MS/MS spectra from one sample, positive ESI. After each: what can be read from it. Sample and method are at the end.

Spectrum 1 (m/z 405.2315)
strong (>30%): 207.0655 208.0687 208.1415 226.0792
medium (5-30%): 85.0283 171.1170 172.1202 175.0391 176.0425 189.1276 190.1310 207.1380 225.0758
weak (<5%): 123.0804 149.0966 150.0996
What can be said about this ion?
The ion is C19H34NO8+. What was isolated is the M+1 isotope of that ion. Elutes at 2.9 min. Energy setting: 30.

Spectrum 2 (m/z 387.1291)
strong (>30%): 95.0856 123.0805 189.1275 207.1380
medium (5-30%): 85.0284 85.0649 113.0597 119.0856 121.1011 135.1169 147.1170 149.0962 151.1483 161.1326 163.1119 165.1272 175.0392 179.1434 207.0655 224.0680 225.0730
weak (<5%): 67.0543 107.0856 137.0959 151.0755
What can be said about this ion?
[M+H]+ of C17H22O10; a weak lead is Sinapoylhexoside, COc1cc(C=CC(=O)OC2OC(CO)C(O)C(O)C2O)cc(OC)c1O or something close to it. Confidence 0.57. The spectrum may be mixed. Elutes at 2.9 min. Energy setting: 30.
Assigned peaks: 207.1380 C13H19O2+ (loss of C4H4O8) | 207.0655 C11H11O4+ (loss of C6H12O6) | 189.1275 C13H17O+ (loss of C4H6O9) | 179.1434 C12H19O+ | 175.0392 C10H7O3+ | 165.1272 C11H17O+ | 163.1119 C11H15O+ | 161.1326 C12H17+ | 151.1483 C11H19+ | 151.0755 C9H11O2+ | 149.0962 C10H13O+ | 147.1170 C11H15+ | 137.0959 C9H13O+ | 135.1169 C10H15+ | 123.0805 C8H11O+ | 121.1011 C9H13+ | 119.0856 C9H11+ | 113.0597 C6H9O2+ | 107.0856 C8H11+ | 95.0856 C7H11+ | 85.0649 C5H9O+ | 85.0284 C4H5O2+ | 67.0543 C5H7+

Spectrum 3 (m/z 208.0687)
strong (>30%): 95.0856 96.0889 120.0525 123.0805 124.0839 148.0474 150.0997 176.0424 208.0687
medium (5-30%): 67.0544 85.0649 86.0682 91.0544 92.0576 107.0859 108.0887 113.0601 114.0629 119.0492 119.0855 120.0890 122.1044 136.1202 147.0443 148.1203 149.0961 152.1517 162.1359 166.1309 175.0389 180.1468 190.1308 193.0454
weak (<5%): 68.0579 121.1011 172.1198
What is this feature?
The ion is C11H11O4+. What was isolated is the M+1 isotope of that ion. The spectrum may be mixed. Elutes at 2.9 min. Energy setting: 30.

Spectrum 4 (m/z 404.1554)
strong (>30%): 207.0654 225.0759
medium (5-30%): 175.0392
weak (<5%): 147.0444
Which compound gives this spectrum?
[M+NH4]+ of C17H22O10; a weak lead is Sinapic acid O-glucoside, COc1cc(C=CC(=O)O)cc(OC)c1OC1OC(CO)C(O)C(O)C1O or something close to it. Class: Organooxygen compounds. Confidence 0.52. Elutes at 2.9 min. Energy setting: 30.
Possible structures for C17H22O10 [M+NH4]+ (probability): Sinapic acid O-glucoside, COc1cc(C=CC(=O)O)cc(OC)c1OC1OC(CO)C(O)C(O)C1O (0.38) | Sinapoylhexoside, COc1cc(C=CC(=O)OC2OC(CO)C(O)C(O)C2O)cc(OC)c1O (0.38) | something else (0.24)
Assigned peaks: 225.0759 C11H13O5+ (loss of C6H13NO5) | 207.0654 C11H11O4+ (loss of C6H15NO6) | 175.0392 C10H7O3+ | 147.0444 C9H7O2+

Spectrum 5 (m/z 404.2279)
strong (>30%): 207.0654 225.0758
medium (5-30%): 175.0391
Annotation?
Likely formula C19H30O8 ([M+NH4]+, ion C19H34NO8+). A better scan would help confirm this. Confidence 0.93. The spectrum may be mixed. Elutes at 2.9 min. Energy setting: 30.
Assigned peaks: 207.0654 C11H11O4+ (loss of C8H23NO4) | 175.0391 C10H7O3+

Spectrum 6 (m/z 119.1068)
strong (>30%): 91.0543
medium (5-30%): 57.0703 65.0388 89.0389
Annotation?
Likely formula C6H14O2 ([M+H]+, ion C6H15O2+). Elutes at 2.9 min. Energy setting: 30.

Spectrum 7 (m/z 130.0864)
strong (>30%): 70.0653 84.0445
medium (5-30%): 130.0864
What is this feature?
Likely formula C6H11NO2 ([M+H]+, ion C6H12NO2+). Confidence 0.89. The spectrum may be mixed. Elutes at 2.9 min. Energy setting: 30.
Assigned peaks: 130.0864 C6H12NO2+ (precursor) | 84.0445 C4H6NO+ (loss of C2H6O) | 70.0653 C4H8N+ (loss of C2H4O2)

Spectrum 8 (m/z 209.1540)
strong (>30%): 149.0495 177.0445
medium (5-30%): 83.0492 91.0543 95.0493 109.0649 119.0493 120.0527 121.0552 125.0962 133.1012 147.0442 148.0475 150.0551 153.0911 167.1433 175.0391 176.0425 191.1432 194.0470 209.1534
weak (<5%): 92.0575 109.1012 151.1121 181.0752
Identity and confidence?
The ion is C13H21O2+. This ion alone may not settle the call. Much of the strong signal is not assigned to this ion. Elutes at 2.8 min. Energy setting: 30.

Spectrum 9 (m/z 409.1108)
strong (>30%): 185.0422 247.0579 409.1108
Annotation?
[M+Na]+ of C17H22O10; a weak lead is Sinapoylhexoside, COc1cc(C=CC(=O)OC2OC(CO)C(O)C(O)C2O)cc(OC)c1O or something close to it. Confidence 0.64. Elutes at 2.8 min. Energy setting: 30.
Possible structures for C17H22O10 [M+Na]+ (probability): Sinapoylhexoside, COc1cc(C=CC(=O)OC2OC(CO)C(O)C(O)C2O)cc(OC)c1O (0.13) | Sinapic acid O-glucoside, COc1cc(C=CC(=O)O)cc(OC)c1OC1OC(CO)C(O)C(O)C1O (0.07) | something else (0.80)
Assigned peaks: 409.1108 C17H22NaO10+ (precursor) | 247.0579 C11H12NaO5+ (loss of C6H10O5) | 185.0422 C6H10NaO5+

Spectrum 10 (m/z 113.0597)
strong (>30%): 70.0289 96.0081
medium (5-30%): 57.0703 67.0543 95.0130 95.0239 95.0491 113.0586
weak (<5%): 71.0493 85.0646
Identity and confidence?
The ion is C6H9O2+. A better scan would help confirm this. The spectrum may be mixed. Elutes at 3.0 min. Energy setting: 30.

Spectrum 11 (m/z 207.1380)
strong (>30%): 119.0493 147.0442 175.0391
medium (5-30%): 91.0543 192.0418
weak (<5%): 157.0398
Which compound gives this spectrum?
Tentative composition C13H19O2+. Possibly formed in the source. Much of the strong signal is not assigned to this ion. The spectrum may be mixed. Elutes at 2.8 min. Energy setting: 30.

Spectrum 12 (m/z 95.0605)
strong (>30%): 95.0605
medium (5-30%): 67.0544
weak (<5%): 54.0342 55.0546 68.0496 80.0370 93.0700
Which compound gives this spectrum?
Likely formula C5H6N2 ([M+H]+, ion C5H7N2+). The spectrum may be mixed. Elutes at 3.0 min. Energy setting: 30.

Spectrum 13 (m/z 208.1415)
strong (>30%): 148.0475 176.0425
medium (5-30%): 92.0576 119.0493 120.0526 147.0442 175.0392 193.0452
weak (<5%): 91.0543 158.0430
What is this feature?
Tentative composition C13H19O2+. What was isolated is the M+1 isotope of that ion. The spectrum may be mixed. Elutes at 2.9 min. Energy setting: 30.

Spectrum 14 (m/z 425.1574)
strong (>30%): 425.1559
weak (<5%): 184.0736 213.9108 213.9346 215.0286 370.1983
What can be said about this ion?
The ion is C22H26NaO7+. A better scan would help confirm this. The spectrum may be mixed. Elutes at 2.9 min. Energy setting: 30.

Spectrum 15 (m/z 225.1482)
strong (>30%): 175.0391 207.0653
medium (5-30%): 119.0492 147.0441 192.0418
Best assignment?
Tentative composition C13H21O3+. This ion alone may not settle the call. Much of the strong signal is not assigned to this ion. The spectrum may be mixed. Elutes at 2.9 min. Energy setting: 30.

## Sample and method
Organism: Arabidopsis thaliana
Mass spectrometer: Thermo Q Exactive HF hybrid Orbitrap
Method: HILIC amide, positive mode
Material: plant tissue
Dataset: Arabidopsis Nit1 knockout metabolomics
